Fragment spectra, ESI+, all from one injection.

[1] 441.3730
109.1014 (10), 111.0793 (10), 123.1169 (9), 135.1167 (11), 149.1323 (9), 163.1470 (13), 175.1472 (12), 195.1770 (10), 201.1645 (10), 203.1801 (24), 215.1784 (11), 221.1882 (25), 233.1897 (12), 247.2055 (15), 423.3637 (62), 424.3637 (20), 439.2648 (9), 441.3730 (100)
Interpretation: Ion formula C30H49O2+; adduct and structure open. Confidence 1.00. RT 6.7 min.
Fragment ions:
109.1014: C8H13+
111.0793: C7H11O+
123.1169: C9H15+
135.1167: C10H15+
149.1323: C11H17+
163.1470: C12H19+
175.1472: C13H19+
215.1784: C16H23+
221.1882: C15H25O+
233.1897: C16H25O+
247.2055: C17H27O+
441.3730: C30H49O2+ precursor

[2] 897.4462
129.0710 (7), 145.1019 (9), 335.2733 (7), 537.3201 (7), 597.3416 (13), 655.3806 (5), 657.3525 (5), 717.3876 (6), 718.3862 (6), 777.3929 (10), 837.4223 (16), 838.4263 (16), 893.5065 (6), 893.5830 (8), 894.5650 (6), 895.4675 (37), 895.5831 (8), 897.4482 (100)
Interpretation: Ion formula probably C43H70NaO18+. A better scan would help confirm this. RT 6.7 min.

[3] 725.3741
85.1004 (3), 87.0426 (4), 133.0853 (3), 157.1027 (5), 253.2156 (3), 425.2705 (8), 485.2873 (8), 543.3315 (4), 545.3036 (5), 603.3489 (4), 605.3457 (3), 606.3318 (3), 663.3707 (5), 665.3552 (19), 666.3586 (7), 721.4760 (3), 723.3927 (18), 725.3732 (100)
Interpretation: Ion formula probably C35H58NaO14+. A better scan would help confirm this. Confidence 0.74. RT 6.7 min.
Fragment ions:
85.1004: C6H13+
133.0853: C6H13O3+
253.2156: C16H29O2+
425.2705: C20H41O9+
485.2873: C27H42NaO6+
543.3315: C32H47O7+
545.3036: C29H46NaO8+
605.3457: C28H54NaO12+
606.3318: C31H51NaO10+•
663.3707: C34H56NaO11+
665.3552: C35H53O12+
725.3732: C35H58NaO14+ precursor

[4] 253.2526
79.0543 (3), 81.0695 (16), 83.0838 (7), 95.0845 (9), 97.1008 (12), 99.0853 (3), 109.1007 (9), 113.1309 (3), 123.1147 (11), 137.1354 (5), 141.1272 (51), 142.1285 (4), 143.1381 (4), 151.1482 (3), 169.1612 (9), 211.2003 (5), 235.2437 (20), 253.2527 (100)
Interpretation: Ion formula probably C17H33O+. A better scan would help confirm this. Confidence 0.79. RT 6.7 min.
Chance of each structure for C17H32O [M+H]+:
heptadec-16-en-7-one, C=CCCCCCCCCC(=O)CCCCCC: 0.10
4-(4-pentylcyclohexyl)cyclohexan-1-ol, CCCCCC1CCC(C2CCC(O)CC2)CC1: 0.05
heptadec-16-en-2-one, C=CCCCCCCCCCCCCCC(C)=O: 0.03
not listed: 0.82
Fragment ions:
79.0543: C6H7+
81.0695: C6H9+
95.0845: C7H11+
97.1008: C7H13+
109.1007: C8H13+
141.1272: C9H17O+
151.1482: C11H19+
253.2527: C17H33O+ precursor

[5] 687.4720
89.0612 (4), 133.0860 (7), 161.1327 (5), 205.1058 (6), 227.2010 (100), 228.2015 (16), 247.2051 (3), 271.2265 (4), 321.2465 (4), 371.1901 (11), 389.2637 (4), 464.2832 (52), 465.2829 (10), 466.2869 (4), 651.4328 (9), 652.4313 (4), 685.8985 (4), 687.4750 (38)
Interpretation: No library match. Formula: undetermined. Low-mass fragments fit 161.1327 C12H17+, 133.0860 C6H13O3+. RT 6.8 min.

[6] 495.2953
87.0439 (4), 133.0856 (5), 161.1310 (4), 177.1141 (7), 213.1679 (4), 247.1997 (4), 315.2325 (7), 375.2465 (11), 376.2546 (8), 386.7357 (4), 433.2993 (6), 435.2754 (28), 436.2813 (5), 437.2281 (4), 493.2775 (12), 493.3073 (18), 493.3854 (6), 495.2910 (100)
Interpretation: Ion formula probably C25H44NaO8+. A better scan would help confirm this. RT 6.8 min.

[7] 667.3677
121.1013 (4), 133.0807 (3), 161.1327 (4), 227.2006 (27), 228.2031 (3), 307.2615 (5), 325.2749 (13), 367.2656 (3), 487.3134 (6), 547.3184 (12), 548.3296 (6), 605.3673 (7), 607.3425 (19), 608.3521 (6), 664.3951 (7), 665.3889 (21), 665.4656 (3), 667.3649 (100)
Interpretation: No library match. Formula: undetermined. Mass differences fit C2H4O2 to 607.3425. Low-mass fragments fit 161.1327 C12H17+, 121.1013 C9H13+. RT 6.8 min.

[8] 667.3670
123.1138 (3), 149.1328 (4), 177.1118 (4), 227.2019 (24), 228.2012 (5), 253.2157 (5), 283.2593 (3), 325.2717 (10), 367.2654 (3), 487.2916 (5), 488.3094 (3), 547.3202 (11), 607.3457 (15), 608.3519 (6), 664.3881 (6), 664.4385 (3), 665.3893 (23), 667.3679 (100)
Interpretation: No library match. Formula: undetermined. Mass differences fit C2H4O2 to 607.3457. Low-mass fragments fit 149.1328 C11H17+. RT 6.8 min.

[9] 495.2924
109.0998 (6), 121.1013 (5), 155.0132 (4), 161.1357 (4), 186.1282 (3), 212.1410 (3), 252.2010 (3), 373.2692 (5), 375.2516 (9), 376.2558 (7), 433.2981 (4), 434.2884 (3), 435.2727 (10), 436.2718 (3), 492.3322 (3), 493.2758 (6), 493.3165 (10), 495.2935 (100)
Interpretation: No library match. Formula: undetermined. Low-mass fragments fit 121.1013 C9H13+. RT 6.8 min.

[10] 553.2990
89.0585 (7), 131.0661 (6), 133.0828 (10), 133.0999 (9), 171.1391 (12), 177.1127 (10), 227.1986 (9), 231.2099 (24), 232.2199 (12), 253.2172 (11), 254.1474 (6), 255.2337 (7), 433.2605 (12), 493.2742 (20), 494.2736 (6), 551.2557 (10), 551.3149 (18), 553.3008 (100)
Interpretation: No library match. Formula: undetermined. Mass differences fit C2H4O2 to 493.2742. Low-mass fragments fit 89.0585 C4H9O2+. RT 6.8 min.

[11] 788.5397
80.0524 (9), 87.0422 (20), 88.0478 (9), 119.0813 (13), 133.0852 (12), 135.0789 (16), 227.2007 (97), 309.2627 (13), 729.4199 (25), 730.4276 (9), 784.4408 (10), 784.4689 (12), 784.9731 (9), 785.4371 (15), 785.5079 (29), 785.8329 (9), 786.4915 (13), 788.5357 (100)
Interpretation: Ion formula probably C38H78NO15+. A better scan would help confirm this. RT 6.8 min.

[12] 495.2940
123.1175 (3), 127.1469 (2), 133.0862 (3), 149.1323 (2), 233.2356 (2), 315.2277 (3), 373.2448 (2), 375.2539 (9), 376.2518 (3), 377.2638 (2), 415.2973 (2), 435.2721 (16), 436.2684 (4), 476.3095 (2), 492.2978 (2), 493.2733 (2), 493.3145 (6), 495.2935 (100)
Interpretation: Ion formula probably C25H44NaO8+. A better scan would help confirm this. Confidence 0.86. RT 6.8 min.
Fragment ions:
127.1469: C9H19+
133.0862: C6H13O3+
149.1323: C11H17+
315.2277: C19H32NaO2+
375.2539: C23H35O4+
377.2638: C21H38NaO4+
495.2935: C25H44NaO8+ precursor

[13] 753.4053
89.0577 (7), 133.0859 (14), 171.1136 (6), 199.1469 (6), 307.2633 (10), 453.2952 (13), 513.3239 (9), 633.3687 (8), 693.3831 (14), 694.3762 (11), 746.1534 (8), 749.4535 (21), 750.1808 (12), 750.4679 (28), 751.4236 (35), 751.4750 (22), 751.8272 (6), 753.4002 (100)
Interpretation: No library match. Formula: undetermined. Mass differences fit C2H4O2 to 693.3831. Low-mass fragments fit 133.0859 C6H13O3+. RT 6.8 min.

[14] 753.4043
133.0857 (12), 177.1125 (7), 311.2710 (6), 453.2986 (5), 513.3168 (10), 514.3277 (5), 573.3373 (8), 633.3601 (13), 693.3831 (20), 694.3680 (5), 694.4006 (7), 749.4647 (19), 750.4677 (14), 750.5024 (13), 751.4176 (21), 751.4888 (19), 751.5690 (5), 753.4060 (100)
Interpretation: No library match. Formula: undetermined. Mass differences fit C2H4O2 to 693.3831, C6H12O6 to 573.3373. Low-mass fragments fit 133.0857 C6H13O3+. RT 6.8 min.

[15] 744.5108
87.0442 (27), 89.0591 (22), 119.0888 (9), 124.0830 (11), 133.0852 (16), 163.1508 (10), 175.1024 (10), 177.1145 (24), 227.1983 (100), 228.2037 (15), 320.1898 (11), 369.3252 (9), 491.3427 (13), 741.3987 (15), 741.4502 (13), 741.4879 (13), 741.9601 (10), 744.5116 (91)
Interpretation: Ion formula C36H74NO14+; adduct and structure open. A better scan would help confirm this. Confidence 0.97. RT 6.8 min.
Fragment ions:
87.0442: C4H7O2+
89.0591: C4H9O2+
133.0852: C6H13O3+
177.1145: C11H15NO+•
227.1983: C14H27O2+
744.5116: C36H74NO14+ precursor

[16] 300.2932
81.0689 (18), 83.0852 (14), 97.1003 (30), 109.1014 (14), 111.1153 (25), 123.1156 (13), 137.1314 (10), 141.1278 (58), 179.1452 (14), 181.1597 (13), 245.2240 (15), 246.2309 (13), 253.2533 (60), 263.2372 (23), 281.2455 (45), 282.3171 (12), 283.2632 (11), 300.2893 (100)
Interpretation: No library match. Formula: undetermined. Low-mass fragments fit 97.1003 C7H13+, 83.0852 C6H11+, 81.0689 C6H9+. RT 6.8 min.

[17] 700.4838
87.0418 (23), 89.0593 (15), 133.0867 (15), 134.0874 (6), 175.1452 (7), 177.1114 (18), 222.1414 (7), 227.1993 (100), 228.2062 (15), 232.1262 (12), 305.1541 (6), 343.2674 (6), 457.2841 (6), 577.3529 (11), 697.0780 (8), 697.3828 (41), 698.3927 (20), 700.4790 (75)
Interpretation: [M+NH4]+ of C34H66O13; a weak lead is CCCCCCCCCCCC(=O)OCCOCCOCCOCCOCCOCCOCCOCCOCCOCCOC(C)=O or something close to it. A better scan would help confirm this. Confidence 0.68. RT 6.8 min.
Chance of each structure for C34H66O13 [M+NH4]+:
CCCCCCCCCCCC(=O)OCCOCCOCCOCCOCCOCCOCCOCCOCCOCCOC(C)=O: 0.68
CCCCCCCCCCCC(=O)OCCOCCOCCOCCOCCOCCOCCOCCOCCOCCC(=O)OC: 0.03
not listed: 0.29
Fragment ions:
89.0593: C4H9O2+
177.1114: C8H17O4+
227.1993: C14H27O2+
305.1541: C21H21O2+
700.4790: C34H70NO13+ precursor

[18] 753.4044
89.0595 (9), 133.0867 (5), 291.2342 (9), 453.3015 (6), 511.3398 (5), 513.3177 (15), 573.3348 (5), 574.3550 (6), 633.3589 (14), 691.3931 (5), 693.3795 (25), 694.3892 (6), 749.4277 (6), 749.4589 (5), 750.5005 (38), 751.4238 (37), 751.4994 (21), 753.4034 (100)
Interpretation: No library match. Formula: undetermined. Mass differences fit C2H4O2 to 693.3795. Low-mass fragments fit 89.0595 C4H9O2+. RT 6.8 min.

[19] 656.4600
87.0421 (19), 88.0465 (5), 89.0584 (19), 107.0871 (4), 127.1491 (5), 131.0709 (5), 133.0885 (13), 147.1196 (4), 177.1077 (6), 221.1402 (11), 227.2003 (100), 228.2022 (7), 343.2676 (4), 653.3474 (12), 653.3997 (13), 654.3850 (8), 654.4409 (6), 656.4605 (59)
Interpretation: [M+NH4]+ of C32H62O12; a weak lead is CCCCCCCCCCCC(=O)OCCOCCOCCOCCOCCOCCOCCOCCOCCOC(C)=O or something close to it. Likely class: Fatty Acyls. A better scan would help confirm this. Confidence 0.66. RT 6.8 min.
Chance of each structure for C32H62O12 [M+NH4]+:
CCCCCCCCCCCC(=O)OCCOCCOCCOCCOCCOCCOCCOCCOCCOC(C)=O: 0.66
not listed: 0.34
Fragment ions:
89.0584: C4H9O2+
221.1402: C13H19NO2+•
227.2003: C14H27O2+
656.4605: C32H66NO12+ precursor

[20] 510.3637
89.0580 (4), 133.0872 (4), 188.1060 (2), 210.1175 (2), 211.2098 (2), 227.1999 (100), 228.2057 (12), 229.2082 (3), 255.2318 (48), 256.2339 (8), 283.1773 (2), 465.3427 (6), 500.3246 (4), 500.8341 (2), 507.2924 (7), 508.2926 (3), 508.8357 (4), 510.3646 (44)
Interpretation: Ion formula probably C25H52NO9+. Confidence 0.66. RT 6.9 min.
Chance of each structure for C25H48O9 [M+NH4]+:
CCCCCCCCCCCC(=O)OCCOCCOCCOCCOCCOCC(=O)OC: 0.42
CCCCCCCCCCCC(=O)OCCOCCOCCOCCOCCOCCC(=O)O: 0.12
not listed: 0.46
Fragment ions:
227.1999: C14H27O2+
255.2318: C16H31O2+
465.3427: C24H49O8+
510.3646: C25H52NO9+ precursor

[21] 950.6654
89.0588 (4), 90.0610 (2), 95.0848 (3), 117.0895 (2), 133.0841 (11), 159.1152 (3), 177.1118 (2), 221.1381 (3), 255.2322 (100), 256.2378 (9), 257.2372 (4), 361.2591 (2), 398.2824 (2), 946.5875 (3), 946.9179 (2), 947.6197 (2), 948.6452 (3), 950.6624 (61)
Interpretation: Likely CCCCCCCCCCCCCC(=O)OCCOCCOCCOCCOCCOCCOCCOCCOCCOCCOCCOCCOCCOCCOCCOCCO or a close isomer (C46H92O18, [M+NH4]+). Confidence 0.70. RT 6.9 min.
Chance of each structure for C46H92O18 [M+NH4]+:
CCCCCCCCCCCCCC(=O)OCCOCCOCCOCCOCCOCCOCCOCCOCCOCCOCCOCCOCCOCCOCCOCCO: 0.70
not listed: 0.30
Fragment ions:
89.0588: C4H9O2+
255.2322: C16H31O2+
950.6624: C46H96NO18+ precursor

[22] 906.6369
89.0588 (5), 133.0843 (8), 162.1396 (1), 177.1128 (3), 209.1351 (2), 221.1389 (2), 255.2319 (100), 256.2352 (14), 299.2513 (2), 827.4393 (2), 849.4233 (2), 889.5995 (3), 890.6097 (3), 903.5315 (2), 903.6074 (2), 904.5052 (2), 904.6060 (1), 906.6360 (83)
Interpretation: Likely CCCCCCCCCCCCCC(=O)OCCOCCOCCOCCOCCOCCOCCOCCOCCOCCOCCOCCOCCOCCOCCO or a close isomer (C44H88O17, [M+NH4]+). Likely class: Fatty Acyls. Confidence 0.77. RT 6.9 min.
Chance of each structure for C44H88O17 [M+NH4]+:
CCCCCCCCCCCCCC(=O)OCCOCCOCCOCCOCCOCCOCCOCCOCCOCCOCCOCCOCCOCCOCCO: 0.77
not listed: 0.23
Fragment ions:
89.0588: C4H9O2+
255.2319: C16H31O2+
906.6360: C44H92NO17+ precursor

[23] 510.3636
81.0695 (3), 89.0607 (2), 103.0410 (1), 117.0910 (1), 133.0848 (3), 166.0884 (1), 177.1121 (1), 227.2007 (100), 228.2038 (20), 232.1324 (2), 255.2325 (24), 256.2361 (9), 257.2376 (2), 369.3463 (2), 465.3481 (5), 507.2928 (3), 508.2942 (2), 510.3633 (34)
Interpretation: Ion formula probably C25H52NO9+. Confidence 0.66. RT 6.9 min.
Chance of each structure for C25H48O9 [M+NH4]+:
CCCCCCCCCCCC(=O)OCCOCCOCCOCCOCCOCC(=O)OC: 0.42
CCCCCCCCCCCC(=O)OCCOCCOCCOCCOCCOCCC(=O)O: 0.12
not listed: 0.46
Fragment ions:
227.2007: C14H27O2+
255.2325: C16H31O2+
510.3633: C25H52NO9+ precursor

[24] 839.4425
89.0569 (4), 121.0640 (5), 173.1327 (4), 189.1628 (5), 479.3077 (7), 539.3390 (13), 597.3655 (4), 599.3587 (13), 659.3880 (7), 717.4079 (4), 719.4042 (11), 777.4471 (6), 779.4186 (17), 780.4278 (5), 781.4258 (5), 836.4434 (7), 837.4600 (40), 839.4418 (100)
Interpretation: Ion formula probably C41H68NaO16+. A better scan would help confirm this. RT 6.9 min.

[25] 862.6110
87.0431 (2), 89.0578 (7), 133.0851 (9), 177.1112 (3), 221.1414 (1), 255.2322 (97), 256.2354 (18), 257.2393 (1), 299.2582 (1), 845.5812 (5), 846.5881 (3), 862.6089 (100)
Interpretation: Likely CCCCCCCCCCCCCC(=O)OCCOCCOCCOCCOCCOCCOCCOCCOCCOCCOCCOCCOCCOCCO or a close isomer (C42H84O16, [M+NH4]+). Confidence 0.78. RT 6.9 min.
Chance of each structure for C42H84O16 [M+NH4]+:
CCCCCCCCCCCCCC(=O)OCCOCCOCCOCCOCCOCCOCCOCCOCCOCCOCCOCCOCCOCCO: 0.78
not listed: 0.22
Fragment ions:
133.0851: C6H13O3+
255.2322: C16H31O2+
845.5812: C42H85O16+
862.6089: C42H88NO16+ precursor

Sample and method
Sample origin: Homo sapiens
MS platform: maXis
Study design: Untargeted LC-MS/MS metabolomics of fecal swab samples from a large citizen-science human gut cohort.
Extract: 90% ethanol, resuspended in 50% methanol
Material: feces
Title: AmericanGut3K dataset
